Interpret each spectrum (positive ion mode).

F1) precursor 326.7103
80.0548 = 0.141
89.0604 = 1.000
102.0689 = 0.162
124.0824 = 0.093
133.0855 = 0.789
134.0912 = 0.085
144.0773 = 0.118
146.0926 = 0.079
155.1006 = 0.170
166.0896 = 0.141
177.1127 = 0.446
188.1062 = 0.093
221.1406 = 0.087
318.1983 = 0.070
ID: Low-mass fragments fit 89.0604 C4H9O2+. Possible markers: 89.0604 (polyethylene glycol unit). No confident formula. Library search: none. RT = 3.1 min

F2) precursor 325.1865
80.0538 = 0.130
87.0444 = 0.334 C4H7O2+
89.0598 = 1.000 C4H9O2+
102.0683 = 0.247
103.0383 = 0.087 C4H7O3+
116.0687 = 0.079
124.0826 = 0.178
131.0685 = 0.110
133.0864 = 0.610 C6H13O3+
153.0834 = 0.127
155.0983 = 0.137
169.0983 = 0.092
177.1125 = 0.288 C8H17O4+
309.2066 = 0.093
ID: Best ion formula, uncertain: C14H29O8+. This scan alone may not settle the call. RT = 3.1 min.
Structure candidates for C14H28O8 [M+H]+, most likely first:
- COC(=O)CCOCCOCCOCCOCCOCCO (11%)
- formylmethyl hexaethylene glycol, O=CCOCCOCCOCCOCCOCCOCCO (11%)
- CCOC(=O)COCCOCCOCCOCCOCCO (5%)
- other (73%)

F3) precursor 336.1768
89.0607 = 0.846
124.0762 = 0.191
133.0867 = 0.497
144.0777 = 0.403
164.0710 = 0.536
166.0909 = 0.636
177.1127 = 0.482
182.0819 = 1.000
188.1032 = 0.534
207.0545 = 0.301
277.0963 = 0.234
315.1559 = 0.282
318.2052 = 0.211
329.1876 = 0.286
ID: Low-mass fragments fit 133.0867 C6H13O3+, 124.0762 C7H10NO+. Possible markers: 133.0867 (polyethylene glycol unit). No confident formula. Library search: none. RT = 3.1 min

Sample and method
Species: Homo sapiens
Acquired on: maXis
Study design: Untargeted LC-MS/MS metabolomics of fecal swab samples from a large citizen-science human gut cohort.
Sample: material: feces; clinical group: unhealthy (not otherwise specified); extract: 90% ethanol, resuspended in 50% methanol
Study: AmericanGut3K dataset
Keywords: Fecal
MassIVE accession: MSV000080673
